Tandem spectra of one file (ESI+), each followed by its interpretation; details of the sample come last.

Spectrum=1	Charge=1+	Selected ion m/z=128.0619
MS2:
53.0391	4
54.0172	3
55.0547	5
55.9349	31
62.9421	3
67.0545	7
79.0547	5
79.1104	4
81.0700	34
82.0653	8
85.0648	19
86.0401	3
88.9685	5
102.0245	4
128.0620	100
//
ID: Reads as inorganic or metal-containing ion. This scan alone may not settle the call. Estimated probability 0.78. Retention 4.1 min.

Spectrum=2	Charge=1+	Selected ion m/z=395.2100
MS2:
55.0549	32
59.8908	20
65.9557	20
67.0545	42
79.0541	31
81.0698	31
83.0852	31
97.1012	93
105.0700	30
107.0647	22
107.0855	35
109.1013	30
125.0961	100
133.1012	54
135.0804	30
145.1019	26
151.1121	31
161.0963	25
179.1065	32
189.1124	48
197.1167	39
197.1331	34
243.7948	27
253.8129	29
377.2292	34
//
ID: Small ions: 151.1121 C10H15O+, 145.1019 C11H13+, 135.0804 C9H11O+, 133.1012 C10H13+, 125.0961 C8H13O+, 109.1013 C8H13+, 107.0855 C8H11+, 105.0700 C8H9+, 97.1012 C7H13+, 83.0852 C6H11+, 81.0698 C6H9+, 79.0541 C6H7+, 67.0545 C5H7+, 55.0549 C4H7+. No formula scored well. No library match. Retention 4.1 min.

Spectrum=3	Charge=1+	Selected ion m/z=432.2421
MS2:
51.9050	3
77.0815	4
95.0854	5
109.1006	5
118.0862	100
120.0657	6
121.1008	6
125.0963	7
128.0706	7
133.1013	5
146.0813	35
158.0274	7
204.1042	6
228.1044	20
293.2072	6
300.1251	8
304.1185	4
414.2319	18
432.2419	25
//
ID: Losses from the precursor: H2O to 414.2319. Small ions: 146.0813 C6H12NO3+, 128.0706 C6H10NO2+, 125.0963 C8H13O+, 121.1008 C9H13+, 120.0657 C4H10NO3+, 118.0862 C5H12NO2+, 109.1006 C8H13+, 95.0854 C7H11+. Candidate ion formulas, none certain: C21H38NO6S+ 0.21. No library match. Retention 4.0 min.

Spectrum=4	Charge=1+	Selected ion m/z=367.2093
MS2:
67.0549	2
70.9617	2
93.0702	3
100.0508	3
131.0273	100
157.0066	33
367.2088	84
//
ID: Tentative composition C18H32NaO6+. This scan alone may not settle the call. Some main peaks are unassigned, so the spectrum may be mixed. Retention 4.0 min.

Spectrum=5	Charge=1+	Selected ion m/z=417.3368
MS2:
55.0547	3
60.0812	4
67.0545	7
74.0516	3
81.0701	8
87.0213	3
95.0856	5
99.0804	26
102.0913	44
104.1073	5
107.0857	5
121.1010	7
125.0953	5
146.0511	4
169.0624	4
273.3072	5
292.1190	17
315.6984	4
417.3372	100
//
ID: Tentative composition C27H45O3+. This scan alone may not settle the call. Retention 4.0 min.

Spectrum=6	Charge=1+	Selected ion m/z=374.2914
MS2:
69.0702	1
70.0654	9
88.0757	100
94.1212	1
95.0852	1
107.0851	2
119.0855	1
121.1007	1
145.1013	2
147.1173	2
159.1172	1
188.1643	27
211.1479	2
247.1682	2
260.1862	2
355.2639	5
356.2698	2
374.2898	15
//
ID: Ion C20H40NO5+, likely [M+H]+ of C20H39NO5; structure open. Estimated probability 0.83. Retention 4.0 min.
Fragment ions: 70.0654 C4H8N+ | 88.0757 C4H10NO+ | 188.1643 C10H22NO2+ | 374.2898 precursor

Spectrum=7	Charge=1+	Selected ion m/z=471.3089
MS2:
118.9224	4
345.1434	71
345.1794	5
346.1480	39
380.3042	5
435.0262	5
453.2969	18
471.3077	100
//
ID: Tentative composition C29H43O5+. This scan alone may not settle the call. Retention 4.0 min.

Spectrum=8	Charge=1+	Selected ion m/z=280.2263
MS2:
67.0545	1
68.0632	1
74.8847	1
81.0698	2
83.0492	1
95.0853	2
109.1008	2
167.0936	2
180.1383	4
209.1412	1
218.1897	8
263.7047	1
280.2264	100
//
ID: Tentative composition C17H30NO2+. Estimated probability 0.65. Retention 4.0 min.
Fragment ions: 67.0545 C5H7+ | 81.0698 C6H9+ | 83.0492 C5H7O+ | 95.0853 C7H11+ | 109.1008 C8H13+ | 167.0936 C9H13NO2+• | 180.1383 C11H18NO+ | 209.1412 C12H19NO2+• | 218.1897 C15H24N+ (C2H6O2 lost) | 280.2264 precursor

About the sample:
Organism or sample type: Mus musculus
Acquired on: Q Exactive
Material: stool
Time: surgery
Method: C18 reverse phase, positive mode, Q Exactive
Sleep: ad libitum
Treatment: MV
Extract: methanol-water (1:1)
Strain: C57BL/6N
Latitude and longitude as deposited: 42.06 N, 87.67 W
Project: ONR Primary - Stool
